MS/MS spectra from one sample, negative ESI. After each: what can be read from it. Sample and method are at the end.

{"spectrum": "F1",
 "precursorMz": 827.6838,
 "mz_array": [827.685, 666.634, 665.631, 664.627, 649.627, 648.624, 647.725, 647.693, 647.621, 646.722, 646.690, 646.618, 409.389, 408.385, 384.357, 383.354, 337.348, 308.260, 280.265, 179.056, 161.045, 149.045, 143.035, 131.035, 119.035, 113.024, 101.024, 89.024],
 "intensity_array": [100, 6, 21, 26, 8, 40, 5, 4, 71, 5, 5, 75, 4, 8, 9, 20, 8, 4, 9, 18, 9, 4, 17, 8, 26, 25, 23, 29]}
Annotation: Probably HexCer 42:1;O3, C48H93NO9, as [M-H]-. The selected precursor is its M+1 isotope peak. The spectrum may be mixed. RT 13.7 min.

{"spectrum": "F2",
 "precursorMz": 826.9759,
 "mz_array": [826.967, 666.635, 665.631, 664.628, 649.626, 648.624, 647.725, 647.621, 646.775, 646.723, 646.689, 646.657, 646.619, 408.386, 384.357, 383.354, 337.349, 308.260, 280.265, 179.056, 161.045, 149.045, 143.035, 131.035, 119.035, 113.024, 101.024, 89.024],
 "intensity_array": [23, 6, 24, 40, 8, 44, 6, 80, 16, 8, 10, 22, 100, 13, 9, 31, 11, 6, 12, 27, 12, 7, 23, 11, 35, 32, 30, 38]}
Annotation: Likely multiply charged ion. This ion alone may not settle the call. The spectrum may be mixed. RT 13.6 min.

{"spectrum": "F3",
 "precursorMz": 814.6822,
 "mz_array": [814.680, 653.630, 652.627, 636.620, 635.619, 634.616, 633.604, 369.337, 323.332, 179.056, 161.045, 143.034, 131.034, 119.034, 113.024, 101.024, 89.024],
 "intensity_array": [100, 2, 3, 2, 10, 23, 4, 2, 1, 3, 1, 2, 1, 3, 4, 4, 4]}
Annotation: Probably HexCer 41:1;O3, C47H91NO9, as [M-H]-. The selected precursor is its M+2 isotope peak. RT 13.6 min.

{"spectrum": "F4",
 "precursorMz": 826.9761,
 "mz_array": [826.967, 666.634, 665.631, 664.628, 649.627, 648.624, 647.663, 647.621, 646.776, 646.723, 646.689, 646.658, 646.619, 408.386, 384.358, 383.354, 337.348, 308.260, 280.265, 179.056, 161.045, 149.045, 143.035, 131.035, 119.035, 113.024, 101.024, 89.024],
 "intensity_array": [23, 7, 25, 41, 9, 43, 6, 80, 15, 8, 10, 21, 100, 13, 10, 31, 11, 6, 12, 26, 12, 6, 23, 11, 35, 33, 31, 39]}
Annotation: Likely multiply charged ion. This ion alone may not settle the call. The spectrum may be mixed. RT 13.7 min.

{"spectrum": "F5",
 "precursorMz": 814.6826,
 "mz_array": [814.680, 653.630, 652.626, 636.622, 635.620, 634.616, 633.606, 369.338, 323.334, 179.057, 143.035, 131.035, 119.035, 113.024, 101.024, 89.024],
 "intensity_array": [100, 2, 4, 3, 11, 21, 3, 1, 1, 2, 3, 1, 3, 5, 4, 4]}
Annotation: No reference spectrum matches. Formula: undetermined. Precursor loses C6H10O5 to 652.626, C6H12O6 to 634.616. RT 13.7 min.

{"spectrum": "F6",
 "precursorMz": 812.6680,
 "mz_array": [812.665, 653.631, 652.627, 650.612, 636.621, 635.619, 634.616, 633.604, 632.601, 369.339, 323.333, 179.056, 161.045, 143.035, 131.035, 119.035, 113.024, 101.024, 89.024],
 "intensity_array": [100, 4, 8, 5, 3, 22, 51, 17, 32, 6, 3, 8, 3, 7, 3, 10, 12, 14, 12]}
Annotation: Probably HexCer 41:1;O3, C47H91NO9, as [M-H]-. RT 13.6 min.
Peak formulas, by exact mass: 89.024 C3H5O3- | 101.024 C4H5O3- | 113.024 C5H5O3- | 119.035 C4H7O4- | 131.035 C5H7O4- | 143.035 C6H7O4- | 161.045 C6H9O5- | 179.056 C6H11O6- | 323.333 C22H43O- | 369.339 C23H45O3- | 632.601 C41H78NO3- | 634.616 C41H80NO3- | 650.612 C41H80NO4- | 652.627 C41H82NO4- | 812.665 precursor

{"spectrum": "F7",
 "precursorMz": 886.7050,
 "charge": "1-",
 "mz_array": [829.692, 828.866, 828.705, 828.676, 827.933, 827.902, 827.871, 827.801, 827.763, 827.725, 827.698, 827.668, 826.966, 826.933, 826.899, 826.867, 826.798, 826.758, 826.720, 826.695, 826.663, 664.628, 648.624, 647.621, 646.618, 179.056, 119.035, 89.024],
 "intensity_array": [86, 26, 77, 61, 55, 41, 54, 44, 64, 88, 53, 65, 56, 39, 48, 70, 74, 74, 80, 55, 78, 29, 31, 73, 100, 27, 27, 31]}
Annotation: Probably HexCer 42:1;O3, C48H93NO9, as [M+CH3COO]-. Much of the strong signal is not assigned to this ion. RT 13.7 min.

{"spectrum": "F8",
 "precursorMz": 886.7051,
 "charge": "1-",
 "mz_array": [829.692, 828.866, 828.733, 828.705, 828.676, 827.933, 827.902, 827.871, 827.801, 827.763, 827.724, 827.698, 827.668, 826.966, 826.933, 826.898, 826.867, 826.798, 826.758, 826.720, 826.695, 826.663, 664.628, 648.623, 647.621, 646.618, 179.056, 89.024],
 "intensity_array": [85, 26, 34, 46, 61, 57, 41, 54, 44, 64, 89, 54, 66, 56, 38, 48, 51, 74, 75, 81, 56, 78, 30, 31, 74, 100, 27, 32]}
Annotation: Probably HexCer 42:1;O3, C48H93NO9, as [M+CH3COO]-. Much of the strong signal is not assigned to this ion. RT 13.6 min.

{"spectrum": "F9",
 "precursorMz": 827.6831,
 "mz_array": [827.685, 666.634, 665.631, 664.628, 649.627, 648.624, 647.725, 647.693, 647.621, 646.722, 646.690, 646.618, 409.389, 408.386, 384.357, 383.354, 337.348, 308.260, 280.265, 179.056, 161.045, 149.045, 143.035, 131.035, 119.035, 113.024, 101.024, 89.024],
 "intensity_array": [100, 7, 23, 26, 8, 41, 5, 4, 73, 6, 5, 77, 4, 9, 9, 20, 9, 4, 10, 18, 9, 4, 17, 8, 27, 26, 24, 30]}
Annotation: Probably HexCer 42:1;O3, C48H93NO9, as [M-H]-. The selected precursor is its M+1 isotope peak. The spectrum may be mixed. RT 13.6 min.

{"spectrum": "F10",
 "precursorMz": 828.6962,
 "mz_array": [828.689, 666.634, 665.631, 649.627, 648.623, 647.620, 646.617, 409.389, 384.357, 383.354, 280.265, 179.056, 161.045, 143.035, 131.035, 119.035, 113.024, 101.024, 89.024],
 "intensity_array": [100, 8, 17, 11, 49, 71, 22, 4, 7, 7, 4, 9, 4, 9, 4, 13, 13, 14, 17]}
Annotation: Likely formula C48H95NO9 ([M-H]-, ion C48H94NO9-). The spectrum may be mixed. RT 13.7 min.
Peak formulas, by exact mass: 89.024 C3H5O3- | 101.024 C4H5O3- | 113.024 C5H5O3- | 119.035 C4H7O4- | 131.035 C5H7O4- | 143.035 C6H7O4- | 161.045 C6H9O5- | 179.056 C6H11O6- | 280.265 C18H34NO- | 383.354 C24H47O3- | 646.617 C42H80NO3- | 828.689 precursor

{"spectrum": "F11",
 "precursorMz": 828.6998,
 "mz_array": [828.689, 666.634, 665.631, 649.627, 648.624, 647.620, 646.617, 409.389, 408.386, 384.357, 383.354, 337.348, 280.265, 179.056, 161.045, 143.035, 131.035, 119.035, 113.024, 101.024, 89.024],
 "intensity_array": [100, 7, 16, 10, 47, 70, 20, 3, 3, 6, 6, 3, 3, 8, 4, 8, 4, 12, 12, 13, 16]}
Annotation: Likely formula C48H95NO9 ([M-H]-, ion C48H94NO9-). The spectrum may be mixed. RT 13.6 min.
Peak formulas, by exact mass: 89.024 C3H5O3- | 101.024 C4H5O3- | 113.024 C5H5O3- | 119.035 C4H7O4- | 131.035 C5H7O4- | 143.035 C6H7O4- | 161.045 C6H9O5- | 179.056 C6H11O6- | 280.265 C18H34NO- | 337.348 C23H45O- | 383.354 C24H47O3- | 408.386 C26H50NO2- | 646.617 C42H80NO3- | 828.689 precursor

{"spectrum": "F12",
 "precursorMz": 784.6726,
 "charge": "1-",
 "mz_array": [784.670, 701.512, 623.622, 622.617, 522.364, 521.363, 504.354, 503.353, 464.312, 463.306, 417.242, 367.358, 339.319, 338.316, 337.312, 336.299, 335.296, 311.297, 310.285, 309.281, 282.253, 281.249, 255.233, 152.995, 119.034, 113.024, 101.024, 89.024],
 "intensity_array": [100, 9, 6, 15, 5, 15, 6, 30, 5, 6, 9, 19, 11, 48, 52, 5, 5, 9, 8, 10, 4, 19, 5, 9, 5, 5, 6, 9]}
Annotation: Likely formula C46H91NO8 ([M-H]-, ion C46H90NO8-). Class: Sphingolipids. RT 13.6 min.
Peak formulas, by exact mass: 89.024 C3H5O3- | 101.024 C4H5O3- | 113.024 C5H5O3- | 119.034 C4H7O4- | 255.233 C16H31O2- | 281.249 C18H33O2- | 309.281 C20H37O2- | 311.297 C20H39O2- | 335.296 C22H39O2- | 337.312 C22H41O2- | 367.358 C24H47O2- | 622.617 C40H80NO3- | 784.670 precursor

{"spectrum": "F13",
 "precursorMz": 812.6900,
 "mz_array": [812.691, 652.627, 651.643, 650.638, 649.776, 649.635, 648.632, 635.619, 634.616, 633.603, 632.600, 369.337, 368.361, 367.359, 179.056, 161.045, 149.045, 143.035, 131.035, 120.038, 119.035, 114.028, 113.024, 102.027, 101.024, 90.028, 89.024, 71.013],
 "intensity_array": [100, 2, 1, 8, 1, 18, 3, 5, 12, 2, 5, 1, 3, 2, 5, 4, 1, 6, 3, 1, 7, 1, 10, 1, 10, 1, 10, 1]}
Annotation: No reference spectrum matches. Formula: undetermined. RT 13.7 min.

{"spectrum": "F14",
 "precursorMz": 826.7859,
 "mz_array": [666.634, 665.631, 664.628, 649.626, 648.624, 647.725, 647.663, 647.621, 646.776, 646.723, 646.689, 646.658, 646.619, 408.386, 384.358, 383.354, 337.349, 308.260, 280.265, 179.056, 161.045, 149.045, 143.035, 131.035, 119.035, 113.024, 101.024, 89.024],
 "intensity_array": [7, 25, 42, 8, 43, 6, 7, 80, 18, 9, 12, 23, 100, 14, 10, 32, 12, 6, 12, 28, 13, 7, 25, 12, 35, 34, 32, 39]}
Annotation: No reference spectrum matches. Formula: undetermined. The spectrum may be mixed. RT 13.6 min.

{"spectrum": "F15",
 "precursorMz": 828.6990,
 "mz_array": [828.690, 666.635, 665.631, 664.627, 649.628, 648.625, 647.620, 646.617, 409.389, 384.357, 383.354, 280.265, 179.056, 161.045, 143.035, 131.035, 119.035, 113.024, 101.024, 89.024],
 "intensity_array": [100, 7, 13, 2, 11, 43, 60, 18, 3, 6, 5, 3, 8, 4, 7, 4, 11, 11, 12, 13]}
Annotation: Likely formula C48H95NO9 ([M-H]-, ion C48H94NO9-). The spectrum may be mixed. RT 13.7 min.
Peak formulas, by exact mass: 89.024 C3H5O3- | 101.024 C4H5O3- | 113.024 C5H5O3- | 119.035 C4H7O4- | 131.035 C5H7O4- | 143.035 C6H7O4- | 161.045 C6H9O5- | 179.056 C6H11O6- | 280.265 C18H34NO- | 383.354 C24H47O3- | 646.617 C42H80NO3- | 648.625 C42H82NO3- | 664.627 C42H82NO4- | 828.690 precursor
